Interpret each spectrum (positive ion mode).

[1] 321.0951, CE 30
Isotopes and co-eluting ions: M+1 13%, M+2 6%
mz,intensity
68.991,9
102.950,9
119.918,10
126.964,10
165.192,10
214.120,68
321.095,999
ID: C11H22KO8+; most likely C11H22O8 as [M+K]+. No structure assigned. Another ion of the same compound would help confirm this. Estimated probability 0.73. Retention 442 s.

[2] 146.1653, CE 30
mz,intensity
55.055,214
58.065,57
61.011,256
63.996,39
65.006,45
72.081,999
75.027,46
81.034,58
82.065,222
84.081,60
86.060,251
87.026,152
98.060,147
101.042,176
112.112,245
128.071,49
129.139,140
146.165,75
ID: Composition C7H20N3+; not identified further. A better scan would help confirm this. The spectrum may be mixed. Retention 441 s.

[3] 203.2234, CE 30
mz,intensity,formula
112.112,575,
129.139,999,C7H17N2+ (*CCCCNCCCN)
203.223,272,C10H27N4+ (precursor)
ID: [M+H]+ of C10H26N4, probably Spermine, NCCCNCCCCNCCCN. Class: Organonitrogen compounds. Estimated probability 0.80. The spectrum may be mixed. Retention 442 s.
Chance of each structure for C10H26N4 [M+H]+: Spermine, NCCCNCCCCNCCCN 0.80; something else 0.20

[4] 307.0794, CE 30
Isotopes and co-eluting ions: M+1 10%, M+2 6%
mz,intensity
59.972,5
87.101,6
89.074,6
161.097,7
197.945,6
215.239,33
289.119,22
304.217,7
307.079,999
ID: Best ion formula, uncertain: C10H20KO8+. Another ion of the same compound would help confirm this. Retention 452 s.

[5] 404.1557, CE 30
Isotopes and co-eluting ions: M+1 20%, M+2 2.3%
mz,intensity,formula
175.039,181,C10H7O3+
207.065,999,C11H11O4+
225.076,375,C11H13O5+
ID: [M+NH4]+ of C17H22O10; a weak lead is Sinapic acid O-glucoside, COc1cc(C=CC(=O)O)cc(OC)c1OC1OC(CO)C(O)C(O)C1O or something close to it. Estimated probability 0.52. Retention 442 s.
Chance of each structure for C17H22O10 [M+NH4]+: Sinapic acid O-glucoside, COc1cc(C=CC(=O)O)cc(OC)c1OC1OC(CO)C(O)C(O)C1O 0.26; Sinapoylhexoside, COc1cc(C=CC(=O)OC2OC(CO)C(O)C(O)C2O)cc(OC)c1O 0.26; something else 0.48

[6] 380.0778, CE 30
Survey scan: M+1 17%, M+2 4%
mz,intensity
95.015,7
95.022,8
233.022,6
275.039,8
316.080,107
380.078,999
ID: Tentative formulas, best first: C15H19NNaO7S+ 0.20. Retention 444 s.

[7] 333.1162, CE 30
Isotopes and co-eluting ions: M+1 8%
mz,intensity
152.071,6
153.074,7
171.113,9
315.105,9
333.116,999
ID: Best ion formula, uncertain: C12H22NaO9+. A better scan would help confirm this. Retention 449 s.

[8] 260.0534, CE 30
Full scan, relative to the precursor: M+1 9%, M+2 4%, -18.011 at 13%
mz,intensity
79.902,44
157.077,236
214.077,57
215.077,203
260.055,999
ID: Best ion formula, uncertain: C6H15NO8P+. A better scan would help confirm this. Retention 448 s.

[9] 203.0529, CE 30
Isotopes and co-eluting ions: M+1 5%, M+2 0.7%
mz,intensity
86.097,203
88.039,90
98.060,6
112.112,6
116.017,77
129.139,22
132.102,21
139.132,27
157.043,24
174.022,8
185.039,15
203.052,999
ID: Unassigned. Retention 451 s.

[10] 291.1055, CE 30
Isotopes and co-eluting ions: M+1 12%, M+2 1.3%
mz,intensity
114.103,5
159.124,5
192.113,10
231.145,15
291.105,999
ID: Composition C10H20NaO8+; not identified further. Another ion of the same compound would help confirm this. Retention 448 s.

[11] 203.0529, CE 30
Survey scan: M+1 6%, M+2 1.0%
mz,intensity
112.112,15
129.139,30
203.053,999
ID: Best ion formula, uncertain: C6H12NaO6+. A better scan would help confirm this. Retention 444 s.

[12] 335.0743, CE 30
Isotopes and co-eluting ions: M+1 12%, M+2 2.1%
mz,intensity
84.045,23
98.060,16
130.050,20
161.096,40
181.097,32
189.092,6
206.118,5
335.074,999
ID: Best ion formula, uncertain: C11H20KO9+. Another ion of the same compound would help confirm this. Retention 447 s.

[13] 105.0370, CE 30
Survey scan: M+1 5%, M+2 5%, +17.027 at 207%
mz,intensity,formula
62.990,179,CH3OS+
77.006,335,C2H5OS+
105.037,999,C4H9OS+ (precursor)
ID: C4H9OS+; most likely C4H8OS as [M+H]+. No structure assigned. Estimated probability 0.89. Retention 446 s.
Chance of each structure for C4H8OS [M+H]+: tetrahydrothiophene 1-oxide, O=S1CCCC1 0.38; something else 0.62

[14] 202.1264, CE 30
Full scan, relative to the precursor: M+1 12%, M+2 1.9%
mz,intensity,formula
58.065,19,C3H8N+
65.006,97,CH5OS+
72.081,23,C4H10N+
79.054,50,C6H7+
81.070,40,C6H9+
82.065,61,C5H8N+ (*CCCCC#N)
93.070,157,C7H9+
95.086,44,C7H11+
96.081,67,C6H10N+ (*CCCCCC#N)
97.102,15,
112.037,41,
113.021,45,
114.103,23,
115.106,23,
121.101,76,C9H13+
138.128,394,C9H16N+ (*CCCCCCCCC#N)
143.126,37,
202.126,999,C10H20NOS+ (precursor)
ID: [M+H]+ of C10H19NOS, probably 9-methanesulfinylnonanenitrile, C[S+]([O-])CCCCCCCCC#N. Estimated probability 0.77. Retention 447 s.
Chance of each structure for C10H19NOS [M+H]+: 9-methanesulfinylnonanenitrile, C[S+]([O-])CCCCCCCCC#N 0.77; something else 0.23

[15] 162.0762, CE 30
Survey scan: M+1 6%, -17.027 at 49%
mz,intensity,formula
56.050,77,C3H6N+
60.045,62,C2H6NO+
74.060,173,C3H8NO+
84.045,695,C4H6NO+
85.029,50,C4H5O2+
87.044,45,C4H7O2+ (*CCC(=O)OC)
96.081,108,
98.060,42,C5H8NO+
102.055,105,C4H8NO2+ (*CCC(N)C(=O)O)
103.039,98,C4H7O3+
114.055,40,C5H8NO2+
116.071,999,C5H10NO2+
120.066,290,C4H10NO3+
126.092,56,
130.050,337,C5H8NO3+
144.065,74,C6H10NO3+
145.049,107,C6H9O4+
162.076,313,C6H12NO4+ (precursor)
ID: [M+H]+ of C6H11NO4, probably Glutamic acid gamma methyl ester, COC(=O)CCC(N)C(=O)O. Estimated probability 0.82. Retention 452 s.
Chance of each structure for C6H11NO4 [M+H]+: Glutamic acid gamma methyl ester, COC(=O)CCC(N)C(=O)O 0.82; something else 0.18

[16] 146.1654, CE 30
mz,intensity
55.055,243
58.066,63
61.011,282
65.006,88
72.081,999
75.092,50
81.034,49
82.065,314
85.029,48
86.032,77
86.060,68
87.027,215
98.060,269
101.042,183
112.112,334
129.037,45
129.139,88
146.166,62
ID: Composition C7H20N3+; not identified further. A better scan would help confirm this. The spectrum may be mixed. Retention 445 s.

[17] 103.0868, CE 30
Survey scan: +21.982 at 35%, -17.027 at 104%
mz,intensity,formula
86.060,999,C4H8NO+
ID: C4H11N2O+; most likely C4H10N2O as [M+H]+. No structure assigned. Estimated probability 0.84. Retention 444 s.
Chance of each structure for C4H10N2O [M+H]+: N-(2-Aminoethyl)acetamide, CC(=O)NCCN 0.30; Gabamide, NCCCC(N)=O 0.17; something else 0.53

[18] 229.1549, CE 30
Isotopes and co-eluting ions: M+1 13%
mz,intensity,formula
58.065,7,C3H8N+
60.081,16,C3H10N+ protonated trimethylamine
70.065,25,C4H8N+ pyrrolinium (proline/pyrrolidine immonium)
114.055,6,C5H8NO2+
124.076,9,C7H10NO+
142.086,72,C7H12NO2+
170.082,9,C8H12NO3+
229.155,999,C11H21N2O3+ (precursor)
ID: [M]+ of C11H21N2O3, probably Tmap, CC(C(=O)N1CCCC1C(=O)[O-])[N+](C)(C)C. Class: Carboxylic acids and derivatives. Estimated probability 0.71. Retention 450 s.
Chance of each structure for C11H20N2O3 [M]+: Tmap, CC(C(=O)N1CCCC1C(=O)[O-])[N+](C)(C)C 0.71; something else 0.29

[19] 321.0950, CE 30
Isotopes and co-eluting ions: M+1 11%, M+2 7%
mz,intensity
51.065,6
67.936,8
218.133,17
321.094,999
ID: Best ion formula, uncertain: C11H22KO8+. Another ion of the same compound would help confirm this. Retention 446 s.

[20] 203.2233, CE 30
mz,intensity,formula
112.112,641,
129.139,999,C7H17N2+ (*CCCCNCCCN)
203.223,139,C10H27N4+ (precursor)
ID: [M+H]+ of C10H26N4, probably Spermine, NCCCNCCCCNCCCN. Estimated probability 0.80. The spectrum may be mixed. Retention 449 s.
Chance of each structure for C10H26N4 [M+H]+: Spermine, NCCCNCCCCNCCCN 0.80; something else 0.20

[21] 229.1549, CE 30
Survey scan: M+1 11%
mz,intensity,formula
58.066,6,C3H8N+
60.081,20,C3H10N+ protonated trimethylamine
70.065,23,C4H8N+ pyrrolinium (proline/pyrrolidine immonium)
124.076,9,C7H10NO+
142.086,77,C7H12NO2+
170.081,10,C8H12NO3+
229.155,999,C11H21N2O3+ (precursor)
ID: [M]+ of C11H21N2O3, probably Tmap, CC(C(=O)N1CCCC1C(=O)[O-])[N+](C)(C)C. Class: Carboxylic acids and derivatives. Estimated probability 0.71. Retention 446 s.
Chance of each structure for C11H20N2O3 [M]+: Tmap, CC(C(=O)N1CCCC1C(=O)[O-])[N+](C)(C)C 0.71; something else 0.29

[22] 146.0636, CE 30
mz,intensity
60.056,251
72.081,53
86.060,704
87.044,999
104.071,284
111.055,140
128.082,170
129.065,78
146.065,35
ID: Best ion formula, uncertain: C6H12NOS+. A better scan would help confirm this. The spectrum may be mixed. Retention 448 s.

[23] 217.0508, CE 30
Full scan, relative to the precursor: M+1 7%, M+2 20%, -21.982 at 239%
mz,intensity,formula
95.049,37,C6H7O+
96.053,49,
106.049,20,
142.996,103,
144.000,142,
153.052,137,C6H10NaO3+
155.050,39,C6H12NaOS+
160.022,68,
161.026,102,
171.045,574,C6H12NaO2S+
217.051,999,C7H14NaO4S+ (precursor)
ID: Best ion formula, uncertain: C7H14NaO4S+. Estimated probability 0.57. Retention 449 s.

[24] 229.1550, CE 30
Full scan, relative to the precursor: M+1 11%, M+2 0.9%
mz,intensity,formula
58.065,7,C3H8N+
60.081,23,C3H10N+ protonated trimethylamine
70.065,29,C4H8N+ pyrrolinium (proline/pyrrolidine immonium)
114.055,7,C5H8NO2+
124.076,13,C7H10NO+
142.086,88,C7H12NO2+
170.082,11,C8H12NO3+
229.155,999,C11H21N2O3+ (precursor)
ID: [M]+ of C11H21N2O3, probably Tmap, CC(C(=O)N1CCCC1C(=O)[O-])[N+](C)(C)C. Class: Carboxylic acids and derivatives. Estimated probability 0.71. Retention 443 s.
Chance of each structure for C11H20N2O3 [M]+: Tmap, CC(C(=O)N1CCCC1C(=O)[O-])[N+](C)(C)C 0.71; something else 0.29

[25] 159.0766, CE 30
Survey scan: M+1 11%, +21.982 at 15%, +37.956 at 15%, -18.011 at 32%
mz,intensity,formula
81.045,79,C4H5N2+
95.060,154,C5H7N2+
96.052,69,
111.055,585,C5H7N2O+
123.055,613,C6H7N2O+
141.066,999,C6H9N2O2+
142.004,61,
159.077,104,C6H11N2O3+ (precursor)
ID: [M+H]+ of C6H10N2O3, probably 1-(1H-imidazol-4-yl)propane-1,2,3-triol, OCC(O)C(O)c1c[nH]cn1. Estimated probability 0.75. Retention 445 s.
Chance of each structure for C6H10N2O3 [M+H]+: 1-(1H-imidazol-4-yl)propane-1,2,3-triol, OCC(O)C(O)c1c[nH]cn1 0.75; something else 0.25

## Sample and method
Organism or sample type: Arabidopsis thaliana
Instrument: Thermo Q Exactive HF hybrid Orbitrap
Material: plant tissue
Method: HILIC amide, positive mode
Title: Arabidopsis Nit1 knockout metabolomics
